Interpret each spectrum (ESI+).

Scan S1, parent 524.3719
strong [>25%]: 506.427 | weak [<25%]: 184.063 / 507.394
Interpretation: The ion is C26H55NO7P+. This scan alone may not settle the call. Much of the strong signal is not assigned to this ion. It comes off at 566 s.

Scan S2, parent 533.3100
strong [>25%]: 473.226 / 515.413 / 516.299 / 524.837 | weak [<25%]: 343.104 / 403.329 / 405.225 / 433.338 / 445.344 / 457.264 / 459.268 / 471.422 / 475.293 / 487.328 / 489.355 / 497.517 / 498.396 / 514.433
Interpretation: Ion formula probably C30H45O8+. This scan alone may not settle the call. It comes off at 571 s.

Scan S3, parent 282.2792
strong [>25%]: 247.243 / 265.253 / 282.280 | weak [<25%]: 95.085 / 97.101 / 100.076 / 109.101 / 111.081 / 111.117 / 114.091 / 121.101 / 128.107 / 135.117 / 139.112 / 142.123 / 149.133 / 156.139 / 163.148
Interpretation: A weak lead: FA 18:1 amide, C18H35NO, [M+H]+. Confidence 0.53. It comes off at 576 s.
Annotated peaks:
282.280: C18H36NO+ (precursor)
265.253: C18H33O+
247.243: C18H31+
156.139: C9H18NO+
149.133: C11H17+
142.123: C8H16NO+
139.112: C9H15O+
135.117: C10H15+
128.107: C7H14NO+
121.101: C9H13+
114.091: C6H12NO+
111.117: C8H15+
111.081: C7H11O+
109.101: C8H13+
100.076: C5H10NO+
97.101: C7H13+
95.085: C7H11+

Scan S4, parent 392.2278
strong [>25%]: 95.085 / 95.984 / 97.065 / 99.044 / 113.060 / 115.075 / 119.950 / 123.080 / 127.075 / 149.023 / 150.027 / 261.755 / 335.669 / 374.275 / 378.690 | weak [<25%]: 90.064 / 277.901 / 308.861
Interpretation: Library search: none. Formula candidates: C18H34NO8+ (56% of fragment height). Low-mass fragments fit 95.085 C7H11+. It comes off at 568 s.

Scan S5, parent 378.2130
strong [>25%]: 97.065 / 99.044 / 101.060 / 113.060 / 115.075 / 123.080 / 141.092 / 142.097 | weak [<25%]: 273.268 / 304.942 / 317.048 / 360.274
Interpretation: Ion formula probably C17H32NO8+. The call may need more than this one scan. Confidence 0.59. It comes off at 572 s.
Annotated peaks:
123.080: C8H11O+
115.075: C6H11O2+
113.060: C6H9O2+
101.060: C5H9O2+
99.044: C5H7O2+
97.065: C6H9O+

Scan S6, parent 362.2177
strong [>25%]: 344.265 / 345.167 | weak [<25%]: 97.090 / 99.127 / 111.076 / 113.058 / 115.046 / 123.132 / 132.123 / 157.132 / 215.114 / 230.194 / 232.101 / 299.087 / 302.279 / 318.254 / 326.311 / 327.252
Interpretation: The ion is C17H32NO7+. This scan alone may not settle the call. It comes off at 575 s.

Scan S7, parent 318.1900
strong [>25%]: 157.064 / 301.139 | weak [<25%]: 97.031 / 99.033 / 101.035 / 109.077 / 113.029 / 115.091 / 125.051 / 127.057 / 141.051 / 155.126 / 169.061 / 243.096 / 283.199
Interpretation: The ion is C15H28NO6+. This scan alone may not settle the call. Much of the strong signal is not assigned to this ion. It comes off at 579 s.

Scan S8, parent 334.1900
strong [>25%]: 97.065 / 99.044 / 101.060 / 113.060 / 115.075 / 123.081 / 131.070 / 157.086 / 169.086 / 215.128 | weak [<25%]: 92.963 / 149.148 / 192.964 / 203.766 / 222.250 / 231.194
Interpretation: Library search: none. No formula scored well. Low-mass fragments fit 123.081 C8H11O+. It comes off at 574 s.

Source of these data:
Organism: Homo sapiens
Mass spectrometer: LTQ Velos ETD
Sample: method: LC-MS/MS lipidomics, positive mode; material: blood plasma
Title: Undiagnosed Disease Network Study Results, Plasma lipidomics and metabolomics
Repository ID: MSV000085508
